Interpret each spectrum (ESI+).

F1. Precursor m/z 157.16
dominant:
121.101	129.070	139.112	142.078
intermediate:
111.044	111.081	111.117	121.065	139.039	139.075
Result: Low-mass fragments fit 111.117 C8H15+. Eluted at 19 s.

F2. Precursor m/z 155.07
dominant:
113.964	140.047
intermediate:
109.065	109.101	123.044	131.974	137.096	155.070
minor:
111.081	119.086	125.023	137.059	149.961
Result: Low-mass fragments fit 125.023 C6H5O3+, 123.044 C7H7O2+, 111.081 C7H11O+, 109.065 C7H9O+. Eluted at 85 s.

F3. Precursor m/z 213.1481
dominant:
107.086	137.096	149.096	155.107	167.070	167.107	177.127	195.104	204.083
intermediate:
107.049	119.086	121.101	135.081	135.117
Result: Low-mass fragments fit 135.117 C10H15+, 107.086 C8H11+. Eluted at 118 s.

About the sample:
The study covers: Homo sapiens, Felis catus
Instrument: qExactive
Method: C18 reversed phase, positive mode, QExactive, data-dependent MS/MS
Extract: 70% methanol swab extract
Study: Fermentation Festival Samples GNPS
